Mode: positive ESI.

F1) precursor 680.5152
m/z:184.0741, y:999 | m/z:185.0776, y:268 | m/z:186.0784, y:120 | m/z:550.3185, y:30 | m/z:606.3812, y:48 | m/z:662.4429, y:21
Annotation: Best ion formula, uncertain: C36H73NO8P+. The selected precursor is its M+2 isotope peak. (p = 0.66). Retention 978 s.

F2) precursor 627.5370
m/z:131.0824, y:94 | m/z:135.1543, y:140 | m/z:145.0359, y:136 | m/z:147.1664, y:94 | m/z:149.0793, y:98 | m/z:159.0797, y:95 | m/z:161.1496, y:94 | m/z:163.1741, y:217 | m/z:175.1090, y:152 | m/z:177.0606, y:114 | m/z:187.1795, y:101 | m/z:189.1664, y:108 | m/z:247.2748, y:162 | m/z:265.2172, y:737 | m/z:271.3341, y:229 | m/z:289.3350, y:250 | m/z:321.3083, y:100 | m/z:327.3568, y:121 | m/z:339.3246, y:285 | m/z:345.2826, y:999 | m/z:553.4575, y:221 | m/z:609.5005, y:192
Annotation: Ion formula C41H71O4+; adduct and structure open. This scan alone may not settle the call. Some main peaks are unassigned, so the spectrum may be mixed. Retention 979 s.

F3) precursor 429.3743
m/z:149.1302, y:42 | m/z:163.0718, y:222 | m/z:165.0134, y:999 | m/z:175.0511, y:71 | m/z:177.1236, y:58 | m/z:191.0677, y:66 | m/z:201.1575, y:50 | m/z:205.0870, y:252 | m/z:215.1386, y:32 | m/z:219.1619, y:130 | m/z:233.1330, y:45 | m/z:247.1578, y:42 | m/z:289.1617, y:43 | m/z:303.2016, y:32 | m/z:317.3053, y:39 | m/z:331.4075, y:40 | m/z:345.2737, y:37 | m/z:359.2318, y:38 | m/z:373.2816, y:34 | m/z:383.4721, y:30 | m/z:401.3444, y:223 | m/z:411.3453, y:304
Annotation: Ion formula C29H49O2+; adduct and structure open. This scan alone may not settle the call. Some main peaks are unassigned, so the spectrum may be mixed. Retention 980 s.

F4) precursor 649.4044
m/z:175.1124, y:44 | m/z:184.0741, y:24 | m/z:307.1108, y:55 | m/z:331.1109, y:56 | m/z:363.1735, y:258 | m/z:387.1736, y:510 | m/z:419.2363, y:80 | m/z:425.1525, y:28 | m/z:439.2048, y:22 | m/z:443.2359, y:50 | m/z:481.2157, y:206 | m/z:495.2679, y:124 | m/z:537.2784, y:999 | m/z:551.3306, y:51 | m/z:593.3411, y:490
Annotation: Mass differences fit C4H8 to 593.3411. Formula candidates: C40H58O5P+ (score 0.14, explains 100%). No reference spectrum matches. Retention 982 s.

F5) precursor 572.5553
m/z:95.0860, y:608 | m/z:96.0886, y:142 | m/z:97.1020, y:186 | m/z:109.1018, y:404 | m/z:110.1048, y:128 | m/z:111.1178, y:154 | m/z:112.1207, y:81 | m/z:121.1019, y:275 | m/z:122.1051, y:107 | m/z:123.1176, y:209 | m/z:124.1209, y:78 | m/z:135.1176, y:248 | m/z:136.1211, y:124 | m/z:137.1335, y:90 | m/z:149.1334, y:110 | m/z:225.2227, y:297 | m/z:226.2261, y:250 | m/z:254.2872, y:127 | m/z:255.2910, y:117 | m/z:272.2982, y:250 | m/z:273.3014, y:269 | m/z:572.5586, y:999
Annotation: By mass alone: 149.1334 C11H17+, 137.1335 C10H17+, 135.1176 C10H15+, 123.1176 C9H15+, 121.1019 C9H13+, 111.1178 C8H15+, 109.1018 C8H13+, 97.1020 C7H13+, 95.0860 C7H11+. No confident formula. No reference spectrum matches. Retention 985 s.

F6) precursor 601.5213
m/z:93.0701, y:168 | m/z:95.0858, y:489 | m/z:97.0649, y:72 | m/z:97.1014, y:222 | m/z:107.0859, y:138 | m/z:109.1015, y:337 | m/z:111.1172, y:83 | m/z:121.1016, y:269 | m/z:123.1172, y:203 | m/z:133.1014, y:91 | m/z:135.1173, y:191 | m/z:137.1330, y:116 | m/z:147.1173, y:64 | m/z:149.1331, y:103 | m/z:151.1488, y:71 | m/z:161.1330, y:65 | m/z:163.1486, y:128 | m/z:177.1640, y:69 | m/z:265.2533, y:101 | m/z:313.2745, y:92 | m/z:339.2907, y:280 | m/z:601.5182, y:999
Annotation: Ion C39H69O4+, likely [M+H-H2O]+ of C39H70O5; structure open. (p = 0.82). Retention 988 s.
Peaks: 601.5182 precursor | 339.2907 C21H39O3+ | 313.2745 C19H37O3+ | 265.2533 C18H33O+ | 177.1640 C13H21+ | 163.1486 C12H19+ | 161.1330 C12H17+ | 151.1488 C11H19+ | 149.1331 C11H17+ | 147.1173 C11H15+ | 137.1330 C10H17+ | 135.1173 C10H15+ | 133.1014 C10H13+ | 123.1172 C9H15+ | 121.1016 C9H13+ | 111.1172 C8H15+ | 109.1015 C8H13+ | 107.0859 C8H11+ | 97.1014 C7H13+ | 97.0649 C6H9O+ | 95.0858 C7H11+ | 93.0701 C7H9+

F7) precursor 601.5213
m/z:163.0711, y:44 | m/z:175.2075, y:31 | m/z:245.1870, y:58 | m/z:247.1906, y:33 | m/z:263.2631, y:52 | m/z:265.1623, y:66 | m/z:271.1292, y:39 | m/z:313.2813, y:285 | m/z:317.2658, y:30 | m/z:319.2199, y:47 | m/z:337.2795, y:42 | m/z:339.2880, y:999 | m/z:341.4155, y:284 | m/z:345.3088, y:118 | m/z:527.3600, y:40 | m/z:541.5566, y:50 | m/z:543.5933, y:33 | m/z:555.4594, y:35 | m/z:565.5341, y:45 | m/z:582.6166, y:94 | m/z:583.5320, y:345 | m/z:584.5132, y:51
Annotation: Best ion formula, uncertain: C39H69O4+. Retention 988 s.

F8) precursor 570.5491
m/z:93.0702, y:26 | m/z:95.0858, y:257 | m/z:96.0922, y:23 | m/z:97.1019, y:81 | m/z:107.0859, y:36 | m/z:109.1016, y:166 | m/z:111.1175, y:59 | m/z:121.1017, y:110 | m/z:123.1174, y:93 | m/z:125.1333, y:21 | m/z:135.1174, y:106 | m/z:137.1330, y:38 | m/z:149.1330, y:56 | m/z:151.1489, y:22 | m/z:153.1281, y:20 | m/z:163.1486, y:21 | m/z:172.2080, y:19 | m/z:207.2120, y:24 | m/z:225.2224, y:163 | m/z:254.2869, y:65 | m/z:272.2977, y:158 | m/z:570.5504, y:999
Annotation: Best ion formula, uncertain: C35H72NO4+. This scan alone may not settle the call. (p = 0.73). Retention 993 s.
Peaks: 570.5504 precursor | 225.2224 C15H29O+ | 207.2120 C15H27+ | 163.1486 C12H19+ | 153.1281 C10H17O+ | 151.1489 C11H19+ | 149.1330 C11H17+ | 137.1330 C10H17+ | 135.1174 C10H15+ | 125.1333 C9H17+ | 123.1174 C9H15+ | 121.1017 C9H13+ | 111.1175 C8H15+ | 109.1016 C8H13+ | 107.0859 C8H11+ | 97.1019 C7H13+ | 95.0858 C7H11+ | 93.0702 C7H9+

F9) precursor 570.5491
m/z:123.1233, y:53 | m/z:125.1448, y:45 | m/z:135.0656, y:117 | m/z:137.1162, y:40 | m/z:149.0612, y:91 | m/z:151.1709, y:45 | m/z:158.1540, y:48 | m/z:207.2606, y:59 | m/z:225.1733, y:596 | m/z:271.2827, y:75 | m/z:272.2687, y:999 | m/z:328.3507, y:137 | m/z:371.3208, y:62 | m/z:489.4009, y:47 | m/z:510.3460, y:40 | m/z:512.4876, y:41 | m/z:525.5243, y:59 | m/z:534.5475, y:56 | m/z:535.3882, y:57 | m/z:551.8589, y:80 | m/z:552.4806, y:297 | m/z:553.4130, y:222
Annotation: Best ion formula, uncertain: C35H72NO4+. This scan alone may not settle the call. Retention 993 s.

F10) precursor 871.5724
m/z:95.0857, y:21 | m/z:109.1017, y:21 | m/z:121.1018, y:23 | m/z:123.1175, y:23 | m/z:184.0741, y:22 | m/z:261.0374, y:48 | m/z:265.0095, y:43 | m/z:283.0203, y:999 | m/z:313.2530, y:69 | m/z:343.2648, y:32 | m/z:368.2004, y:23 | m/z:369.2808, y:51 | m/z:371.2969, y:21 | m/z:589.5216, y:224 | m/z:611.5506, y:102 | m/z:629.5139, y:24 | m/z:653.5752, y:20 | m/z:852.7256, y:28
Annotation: Tentatively the lipid PI O-36:2 (C45H85O12P, [M+Na]+). (p = 0.61). Retention 994 s.
Peaks: 611.5506 C36H77NaO3P+ | 589.5216 C38H69O4+ | 369.2808 C25H37O2+ | 313.2530 C22H33O+ | 283.0203 C6H13NaO9P+ | 265.0095 C6H11NaO8P+

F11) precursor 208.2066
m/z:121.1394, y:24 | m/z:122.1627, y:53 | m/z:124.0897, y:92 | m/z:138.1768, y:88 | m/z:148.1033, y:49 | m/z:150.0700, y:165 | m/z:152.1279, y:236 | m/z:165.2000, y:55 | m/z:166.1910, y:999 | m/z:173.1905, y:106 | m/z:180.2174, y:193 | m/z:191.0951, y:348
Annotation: Best ion formula, uncertain: C14H26N+. Some main peaks are unassigned, so the spectrum may be mixed. Retention 996 s.

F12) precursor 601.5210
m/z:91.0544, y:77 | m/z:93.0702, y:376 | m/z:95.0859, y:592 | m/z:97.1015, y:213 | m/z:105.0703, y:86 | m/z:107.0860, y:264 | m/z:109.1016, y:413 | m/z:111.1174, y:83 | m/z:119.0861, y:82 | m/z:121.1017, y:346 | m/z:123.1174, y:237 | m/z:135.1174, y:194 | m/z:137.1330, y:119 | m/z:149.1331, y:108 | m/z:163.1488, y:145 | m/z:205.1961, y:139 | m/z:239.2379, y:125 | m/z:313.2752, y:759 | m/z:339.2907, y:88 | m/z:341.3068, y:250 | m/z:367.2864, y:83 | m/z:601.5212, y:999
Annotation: Best ion formula, uncertain: C39H69O4+. Retention 996 s.
Peaks: 601.5212 precursor | 367.2864 C22H39O4+ | 341.3068 C21H41O3+ | 339.2907 C21H39O3+ | 313.2752 C19H37O3+ | 239.2379 C16H31O+ | 205.1961 C15H25+ | 163.1488 C12H19+ | 149.1331 C11H17+ | 137.1330 C10H17+ | 135.1174 C10H15+ | 123.1174 C9H15+ | 121.1017 C9H13+ | 119.0861 C9H11+ | 111.1174 C8H15+ | 109.1016 C8H13+ | 107.0860 C8H11+ | 105.0703 C8H9+ | 97.1015 C7H13+ | 95.0859 C7H11+ | 93.0702 C7H9+ | 91.0544 C7H7+

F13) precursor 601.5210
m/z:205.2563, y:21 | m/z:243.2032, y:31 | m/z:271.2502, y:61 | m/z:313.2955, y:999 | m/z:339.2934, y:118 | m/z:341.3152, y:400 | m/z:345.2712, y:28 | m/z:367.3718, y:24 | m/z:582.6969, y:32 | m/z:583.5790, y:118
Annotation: Best ion formula, uncertain: C39H69O4+. This scan alone may not settle the call. Some main peaks are unassigned, so the spectrum may be mixed. Retention 997 s.

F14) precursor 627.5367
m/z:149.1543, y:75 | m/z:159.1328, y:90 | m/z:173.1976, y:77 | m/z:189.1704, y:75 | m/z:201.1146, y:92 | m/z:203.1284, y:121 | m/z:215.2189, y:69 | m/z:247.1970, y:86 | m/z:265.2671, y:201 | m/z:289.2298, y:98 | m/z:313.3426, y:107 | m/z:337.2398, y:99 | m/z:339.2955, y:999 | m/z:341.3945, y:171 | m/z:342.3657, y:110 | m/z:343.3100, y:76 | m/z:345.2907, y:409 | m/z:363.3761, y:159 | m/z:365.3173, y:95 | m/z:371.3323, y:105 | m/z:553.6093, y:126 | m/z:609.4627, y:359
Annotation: Ion formula C41H71O4+; adduct and structure open. This scan alone may not settle the call. Some main peaks are unassigned, so the spectrum may be mixed. Retention 999 s.

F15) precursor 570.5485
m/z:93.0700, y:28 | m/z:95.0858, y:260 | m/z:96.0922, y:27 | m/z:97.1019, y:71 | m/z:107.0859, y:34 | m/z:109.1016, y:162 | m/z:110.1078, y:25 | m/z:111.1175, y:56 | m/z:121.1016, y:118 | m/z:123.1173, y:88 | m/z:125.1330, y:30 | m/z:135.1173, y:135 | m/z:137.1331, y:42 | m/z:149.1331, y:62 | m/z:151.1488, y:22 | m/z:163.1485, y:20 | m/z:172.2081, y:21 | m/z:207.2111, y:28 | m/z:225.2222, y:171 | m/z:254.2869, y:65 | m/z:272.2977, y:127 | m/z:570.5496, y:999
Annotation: Best ion formula, uncertain: C35H72NO4+. This scan alone may not settle the call. (p = 0.68). Retention 1002 s.
Peaks: 570.5496 precursor | 225.2222 C15H29O+ | 207.2111 C15H27+ | 163.1485 C12H19+ | 151.1488 C11H19+ | 149.1331 C11H17+ | 137.1331 C10H17+ | 135.1173 C10H15+ | 125.1330 C9H17+ | 123.1173 C9H15+ | 121.1016 C9H13+ | 111.1175 C8H15+ | 109.1016 C8H13+ | 107.0859 C8H11+ | 97.1019 C7H13+ | 95.0858 C7H11+ | 93.0700 C7H9+

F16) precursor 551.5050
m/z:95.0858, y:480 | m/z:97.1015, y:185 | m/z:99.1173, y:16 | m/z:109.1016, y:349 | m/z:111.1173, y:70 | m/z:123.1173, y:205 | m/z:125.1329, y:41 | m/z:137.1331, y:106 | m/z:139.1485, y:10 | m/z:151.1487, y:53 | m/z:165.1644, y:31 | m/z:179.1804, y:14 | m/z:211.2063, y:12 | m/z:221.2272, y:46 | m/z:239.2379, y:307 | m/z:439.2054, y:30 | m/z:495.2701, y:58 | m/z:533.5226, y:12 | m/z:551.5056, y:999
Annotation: Ion formula C35H67O4+; adduct and structure open. (p = 1.00). Retention 1005 s.
Peaks: 551.5056 precursor | 239.2379 C16H31O+ | 221.2272 C16H29+ | 165.1644 C12H21+ | 151.1487 C11H19+ | 137.1331 C10H17+ | 125.1329 C9H17+ | 123.1173 C9H15+ | 111.1173 C8H15+ | 109.1016 C8H13+ | 97.1015 C7H13+ | 95.0858 C7H11+

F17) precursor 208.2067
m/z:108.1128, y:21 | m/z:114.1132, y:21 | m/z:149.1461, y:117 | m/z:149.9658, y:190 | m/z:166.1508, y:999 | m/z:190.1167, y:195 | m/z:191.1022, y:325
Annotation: Best ion formula, uncertain: C14H26N+. Some main peaks are unassigned, so the spectrum may be mixed. Retention 1006 s.

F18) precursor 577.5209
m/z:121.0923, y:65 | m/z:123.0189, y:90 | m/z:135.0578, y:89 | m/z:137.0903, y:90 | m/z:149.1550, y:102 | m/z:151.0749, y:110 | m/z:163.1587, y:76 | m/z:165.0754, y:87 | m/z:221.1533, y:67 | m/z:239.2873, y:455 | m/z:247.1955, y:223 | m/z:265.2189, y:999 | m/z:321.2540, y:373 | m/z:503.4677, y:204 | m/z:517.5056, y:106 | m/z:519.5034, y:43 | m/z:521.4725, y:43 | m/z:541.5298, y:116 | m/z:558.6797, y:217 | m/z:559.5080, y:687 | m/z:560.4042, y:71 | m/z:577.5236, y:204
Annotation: Best ion formula, uncertain: C37H69O4+. Some main peaks are unassigned, so the spectrum may be mixed. Retention 1008 s.

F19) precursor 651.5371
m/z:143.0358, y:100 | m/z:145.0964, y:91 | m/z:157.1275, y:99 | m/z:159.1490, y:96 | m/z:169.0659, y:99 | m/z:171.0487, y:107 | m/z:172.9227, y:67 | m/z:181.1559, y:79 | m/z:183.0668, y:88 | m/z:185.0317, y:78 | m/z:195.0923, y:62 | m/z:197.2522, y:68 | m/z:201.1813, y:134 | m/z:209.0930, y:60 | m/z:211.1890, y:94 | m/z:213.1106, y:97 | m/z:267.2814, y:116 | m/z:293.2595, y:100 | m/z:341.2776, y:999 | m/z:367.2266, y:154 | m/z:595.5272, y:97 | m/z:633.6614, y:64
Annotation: Best ion formula, uncertain: C43H71O4+. This scan alone may not settle the call. Some main peaks are unassigned, so the spectrum may be mixed. Retention 1010 s.

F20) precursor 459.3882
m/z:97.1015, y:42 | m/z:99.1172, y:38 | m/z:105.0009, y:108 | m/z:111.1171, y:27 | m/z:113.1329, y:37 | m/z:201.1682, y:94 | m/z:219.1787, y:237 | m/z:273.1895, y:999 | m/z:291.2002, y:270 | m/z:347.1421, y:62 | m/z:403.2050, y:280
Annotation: Formula candidates: C27H55O3S+ (score 0.38, explains 84%). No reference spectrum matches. Retention 1012 s.

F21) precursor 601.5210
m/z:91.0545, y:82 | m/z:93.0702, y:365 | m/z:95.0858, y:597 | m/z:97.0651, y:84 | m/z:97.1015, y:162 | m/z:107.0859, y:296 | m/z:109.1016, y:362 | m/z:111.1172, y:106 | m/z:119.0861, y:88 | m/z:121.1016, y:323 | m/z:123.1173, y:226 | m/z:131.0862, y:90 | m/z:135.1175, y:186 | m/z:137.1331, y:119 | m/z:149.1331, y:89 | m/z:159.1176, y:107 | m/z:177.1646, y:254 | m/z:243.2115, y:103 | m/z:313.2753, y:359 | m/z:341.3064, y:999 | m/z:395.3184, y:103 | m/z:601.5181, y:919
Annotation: Best ion formula, uncertain: C39H69O4+. Retention 1014 s.
Peaks: 601.5181 precursor | 395.3184 C24H43O4+ | 341.3064 C21H41O3+ | 313.2753 C19H37O3+ | 243.2115 C18H27+ | 177.1646 C13H21+ | 159.1176 C12H15+ | 149.1331 C11H17+ | 137.1331 C10H17+ | 135.1175 C10H15+ | 131.0862 C10H11+ | 123.1173 C9H15+ | 121.1016 C9H13+ | 119.0861 C9H11+ | 111.1172 C8H15+ | 109.1016 C8H13+ | 107.0859 C8H11+ | 97.1015 C7H13+ | 97.0651 C6H9O+ | 95.0858 C7H11+ | 93.0702 C7H9+ | 91.0545 C7H7+

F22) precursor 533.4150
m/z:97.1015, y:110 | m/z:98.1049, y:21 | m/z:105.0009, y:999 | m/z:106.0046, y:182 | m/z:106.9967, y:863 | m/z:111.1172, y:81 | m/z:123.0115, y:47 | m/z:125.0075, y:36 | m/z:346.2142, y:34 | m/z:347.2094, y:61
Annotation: By mass alone: 111.1172 C8H15+, 97.1015 C7H13+. No confident formula. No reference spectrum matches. Retention 1016 s.

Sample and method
Organism or sample type: Homo sapiens
Instrument: LTQ Orbitrap Velos
Preparation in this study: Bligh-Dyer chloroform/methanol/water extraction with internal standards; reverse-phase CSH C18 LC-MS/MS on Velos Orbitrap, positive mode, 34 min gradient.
Treatment: SARS-CoV-2 infection (USA-WA1/2020)
Material: cells
Strain: HEK293T-ACE2
Time: 24 h
Dataset: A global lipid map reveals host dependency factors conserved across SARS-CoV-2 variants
